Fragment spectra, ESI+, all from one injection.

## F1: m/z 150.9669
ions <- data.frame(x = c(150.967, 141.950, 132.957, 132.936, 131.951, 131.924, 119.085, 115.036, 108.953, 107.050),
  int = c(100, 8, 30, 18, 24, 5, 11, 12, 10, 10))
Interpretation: Likely inorganic or metal-containing ion. Estimated probability 0.65. Retention 1.4 min.

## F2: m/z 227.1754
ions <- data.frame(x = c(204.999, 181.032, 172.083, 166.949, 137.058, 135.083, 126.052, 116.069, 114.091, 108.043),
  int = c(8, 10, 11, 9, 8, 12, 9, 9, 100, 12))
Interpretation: Ion formula probably C12H23N2O2+. This scan alone may not settle the call. Estimated probability 0.72. Retention 1.9 min.
Peaks:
108.043: C6H6NO+
114.091: C6H12NO+
116.069: C5H10NO2+

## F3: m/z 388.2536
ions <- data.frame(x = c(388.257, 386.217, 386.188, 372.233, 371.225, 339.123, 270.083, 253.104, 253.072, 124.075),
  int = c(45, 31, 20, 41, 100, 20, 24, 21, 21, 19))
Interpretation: Mass differences fit NH3 to 371.225. By mass alone: 124.075 C7H10NO+. Retention 2.4 min.

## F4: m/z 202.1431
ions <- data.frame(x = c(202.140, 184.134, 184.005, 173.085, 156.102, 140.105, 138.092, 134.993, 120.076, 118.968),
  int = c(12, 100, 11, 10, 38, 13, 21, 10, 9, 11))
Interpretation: Ion formula probably C10H20NO3+. This spectrum alone may not be enough to confirm it. Retention 3.1 min.

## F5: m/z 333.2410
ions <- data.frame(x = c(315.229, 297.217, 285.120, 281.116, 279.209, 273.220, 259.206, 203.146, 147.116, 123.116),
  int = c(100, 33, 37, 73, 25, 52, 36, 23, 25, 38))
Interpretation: Mass differences fit H2O to 315.229, 3 H2O to 279.209, C2H4O2 to 273.220. By mass alone: 147.116 C11H15+, 123.116 C9H15+. Retention 3.2 min.

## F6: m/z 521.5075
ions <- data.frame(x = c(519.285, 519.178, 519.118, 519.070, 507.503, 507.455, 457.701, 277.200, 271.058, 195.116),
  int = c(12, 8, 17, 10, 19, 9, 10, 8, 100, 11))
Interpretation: Unassigned. Retention 3.4 min.

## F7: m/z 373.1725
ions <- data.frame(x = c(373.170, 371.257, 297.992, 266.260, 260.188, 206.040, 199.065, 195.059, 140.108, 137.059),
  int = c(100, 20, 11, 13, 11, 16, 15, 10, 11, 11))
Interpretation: Ion formula probably C18H26N2NaO5+. Another ion of the same compound would help confirm this. Retention 3.5 min.

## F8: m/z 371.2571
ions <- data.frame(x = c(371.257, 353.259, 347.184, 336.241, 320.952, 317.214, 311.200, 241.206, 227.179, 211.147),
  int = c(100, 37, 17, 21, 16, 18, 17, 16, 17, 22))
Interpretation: Ion formula probably C24H35O3+. Some main peaks are unassigned, so the spectrum may be mixed. Retention 3.7 min.

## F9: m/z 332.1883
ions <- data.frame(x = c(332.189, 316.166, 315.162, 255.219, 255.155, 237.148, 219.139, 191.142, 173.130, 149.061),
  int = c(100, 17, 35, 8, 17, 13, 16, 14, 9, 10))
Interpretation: Mass differences fit NH3 to 315.162. Retention 3.9 min.

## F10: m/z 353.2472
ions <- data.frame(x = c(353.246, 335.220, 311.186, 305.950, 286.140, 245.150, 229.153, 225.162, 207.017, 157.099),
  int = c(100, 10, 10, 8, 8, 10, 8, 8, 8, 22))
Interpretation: Unknown. Retention 4.2 min.

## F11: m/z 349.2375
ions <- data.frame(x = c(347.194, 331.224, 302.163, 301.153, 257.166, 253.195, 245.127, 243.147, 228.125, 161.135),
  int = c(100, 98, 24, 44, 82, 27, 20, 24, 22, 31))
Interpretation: Not annotated. Retention 4.5 min.

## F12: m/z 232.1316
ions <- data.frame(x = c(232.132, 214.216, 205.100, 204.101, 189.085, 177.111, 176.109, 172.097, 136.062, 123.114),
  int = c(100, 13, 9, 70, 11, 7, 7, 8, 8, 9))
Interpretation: Composition C14H18NO2+; not identified further. This scan alone may not settle the call. Estimated probability 0.95. Retention 4.8 min.
Structure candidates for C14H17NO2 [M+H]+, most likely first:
6-ethoxy-2,2,4-trimethylquinolin-8-one, CCOC1=CC(=O)C2=NC(C)(C)C=C(C)C2=C1: 0.14
none of these: 0.86
Peaks:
204.101: C12H14NO2+
232.132: C14H18NO2+ (precursor)

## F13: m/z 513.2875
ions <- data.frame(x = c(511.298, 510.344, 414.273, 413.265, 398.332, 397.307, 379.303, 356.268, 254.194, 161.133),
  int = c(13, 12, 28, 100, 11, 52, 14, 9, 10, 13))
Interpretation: Ion formula probably C27H45O7S+. Retention 4.9 min.

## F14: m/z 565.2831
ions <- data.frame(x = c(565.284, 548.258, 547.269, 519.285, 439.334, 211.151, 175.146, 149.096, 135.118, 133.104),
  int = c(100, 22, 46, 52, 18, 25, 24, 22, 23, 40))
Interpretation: By mass alone: 149.096 C10H13O+. Retention 5.1 min.

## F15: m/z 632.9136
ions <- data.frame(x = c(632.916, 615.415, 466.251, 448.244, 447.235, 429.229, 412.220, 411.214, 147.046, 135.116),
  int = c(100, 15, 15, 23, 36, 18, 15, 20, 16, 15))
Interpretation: By mass alone: 135.116 C10H15+. Retention 5.2 min.

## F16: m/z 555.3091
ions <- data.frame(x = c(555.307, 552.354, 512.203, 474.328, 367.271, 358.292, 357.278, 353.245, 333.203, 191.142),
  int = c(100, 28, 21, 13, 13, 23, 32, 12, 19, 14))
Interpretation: Ion formula probably C28H47N2O7S+. Another ion of the same compound would help confirm this. Retention 5.7 min.

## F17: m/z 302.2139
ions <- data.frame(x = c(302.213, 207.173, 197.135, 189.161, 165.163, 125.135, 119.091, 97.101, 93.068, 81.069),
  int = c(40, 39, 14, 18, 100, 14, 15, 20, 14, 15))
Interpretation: Ion formula probably C16H32NO2S+. Estimated probability 0.64. Retention 5.9 min.
Peaks:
81.069: C6H9+
97.101: C7H13+
165.163: C12H21+
197.135: C12H21S+
207.173: C14H23O+
302.213: C16H32NO2S+ (precursor)

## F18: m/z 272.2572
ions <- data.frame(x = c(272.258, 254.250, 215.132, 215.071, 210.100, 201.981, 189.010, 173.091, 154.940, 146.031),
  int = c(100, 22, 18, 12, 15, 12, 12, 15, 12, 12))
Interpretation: Composition C16H34NO2+; not identified further. This scan alone may not settle the call. Some main peaks are unassigned, so the spectrum may be mixed. Retention 6.5 min.

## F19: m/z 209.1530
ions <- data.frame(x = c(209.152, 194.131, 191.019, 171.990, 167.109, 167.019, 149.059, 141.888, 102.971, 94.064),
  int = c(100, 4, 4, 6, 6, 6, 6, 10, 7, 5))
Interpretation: Likely formula C13H20O2 ([M+H]+, ion C13H21O2+). Retention 6.5 min.

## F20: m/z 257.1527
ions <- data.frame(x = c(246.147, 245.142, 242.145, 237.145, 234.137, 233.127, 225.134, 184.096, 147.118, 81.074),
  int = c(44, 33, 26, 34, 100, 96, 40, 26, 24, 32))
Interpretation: Mass differences fit HF to 237.145. Retention 6.8 min.

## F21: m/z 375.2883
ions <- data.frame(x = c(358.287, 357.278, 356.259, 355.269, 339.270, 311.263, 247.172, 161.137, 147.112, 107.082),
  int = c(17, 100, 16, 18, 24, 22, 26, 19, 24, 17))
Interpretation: Composition C24H39O3+; not identified further. Possibly formed in the source. Some main peaks are unassigned, so the spectrum may be mixed. Retention 6.8 min.

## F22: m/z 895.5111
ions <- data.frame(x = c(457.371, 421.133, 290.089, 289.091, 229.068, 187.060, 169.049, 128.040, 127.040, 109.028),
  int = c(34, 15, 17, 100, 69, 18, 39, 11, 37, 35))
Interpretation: By mass alone: 169.049 C8H9O4+, 109.028 C6H5O2+. Retention 7.0 min.

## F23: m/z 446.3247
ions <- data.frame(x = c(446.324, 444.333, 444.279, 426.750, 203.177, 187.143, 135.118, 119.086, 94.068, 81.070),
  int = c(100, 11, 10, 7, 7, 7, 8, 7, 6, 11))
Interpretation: Ion formula probably C27H44NO4+. Retention 7.2 min.

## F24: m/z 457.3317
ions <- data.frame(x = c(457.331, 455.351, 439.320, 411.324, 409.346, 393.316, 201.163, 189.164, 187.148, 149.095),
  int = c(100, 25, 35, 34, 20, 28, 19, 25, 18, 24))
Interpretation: Likely formula C29H44O4 ([M+H]+, ion C29H45O4+). Retention 7.5 min.

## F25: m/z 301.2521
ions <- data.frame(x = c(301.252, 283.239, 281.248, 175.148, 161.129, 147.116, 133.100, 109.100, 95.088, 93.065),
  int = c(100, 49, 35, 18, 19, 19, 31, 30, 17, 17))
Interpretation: Ion formula probably C21H33O+. Retention 7.7 min.

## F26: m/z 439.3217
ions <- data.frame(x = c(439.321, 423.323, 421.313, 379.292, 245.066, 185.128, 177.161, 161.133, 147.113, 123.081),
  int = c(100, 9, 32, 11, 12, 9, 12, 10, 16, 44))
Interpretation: No annotation. Retention 8.2 min.

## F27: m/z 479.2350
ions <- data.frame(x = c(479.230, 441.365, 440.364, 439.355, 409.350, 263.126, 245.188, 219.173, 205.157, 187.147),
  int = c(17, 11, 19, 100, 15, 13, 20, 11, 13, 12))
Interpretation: No confident match or formula. Retention 8.8 min.

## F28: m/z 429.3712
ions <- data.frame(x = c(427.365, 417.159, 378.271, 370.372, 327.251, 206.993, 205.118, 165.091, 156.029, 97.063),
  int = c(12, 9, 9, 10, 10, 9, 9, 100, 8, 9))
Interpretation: Ion formula probably C29H49O2+. Estimated probability 0.71. Retention 8.8 min.
Peaks:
97.063: C6H9O+
165.091: C10H13O2+

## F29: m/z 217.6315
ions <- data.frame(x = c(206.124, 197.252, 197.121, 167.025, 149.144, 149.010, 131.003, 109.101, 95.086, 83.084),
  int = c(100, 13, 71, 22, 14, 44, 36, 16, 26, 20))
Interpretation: Unassigned. Retention 9.1 min.

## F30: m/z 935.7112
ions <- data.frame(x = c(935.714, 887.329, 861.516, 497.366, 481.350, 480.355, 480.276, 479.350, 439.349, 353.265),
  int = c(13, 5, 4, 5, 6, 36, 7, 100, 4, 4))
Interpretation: Ion formula probably C60H96NaO6+. Another ion of the same compound would help confirm this. Estimated probability 0.75. Retention 9.4 min.
Peaks:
479.350: C32H47O3+
481.350: C28H49O6+
935.714: C60H96NaO6+ (precursor)

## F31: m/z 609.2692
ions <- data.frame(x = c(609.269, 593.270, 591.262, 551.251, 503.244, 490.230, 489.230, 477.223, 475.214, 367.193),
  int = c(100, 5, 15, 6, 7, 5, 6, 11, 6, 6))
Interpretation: Ion formula probably C35H37N4O6+. Class: Tetrapyrroles and derivatives. Estimated probability 0.76. Retention 9.6 min.
Peaks:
477.223: C27H31N3O5+•
490.230: C28H32N3O5+
503.244: C34H33NO3+•
551.251: C34H35N2O5+
609.269: C35H37N4O6+ (precursor)

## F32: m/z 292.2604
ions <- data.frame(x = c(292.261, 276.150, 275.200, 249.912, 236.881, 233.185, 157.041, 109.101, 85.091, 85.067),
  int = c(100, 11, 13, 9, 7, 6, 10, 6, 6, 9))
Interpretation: Ion formula probably C17H35NNaO+. Another ion of the same compound would help confirm this. Retention 10.3 min.

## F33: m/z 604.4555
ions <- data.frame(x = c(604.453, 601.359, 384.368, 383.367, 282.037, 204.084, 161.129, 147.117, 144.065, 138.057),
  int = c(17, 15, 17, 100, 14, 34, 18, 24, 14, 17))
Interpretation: Ion formula probably C36H62NO6+. Retention 10.7 min.

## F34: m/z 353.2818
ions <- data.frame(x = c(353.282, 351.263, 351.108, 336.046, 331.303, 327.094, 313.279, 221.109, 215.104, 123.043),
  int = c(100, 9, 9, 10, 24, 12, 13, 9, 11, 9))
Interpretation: By mass alone: 123.043 C7H7O2+. Retention 11.3 min.

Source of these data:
Sample origin: Mus musculus
MS platform: maXis
Study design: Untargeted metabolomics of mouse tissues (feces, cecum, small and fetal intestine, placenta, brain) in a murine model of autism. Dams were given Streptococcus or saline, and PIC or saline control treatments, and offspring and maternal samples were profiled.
Title: CalTech murine model autism study
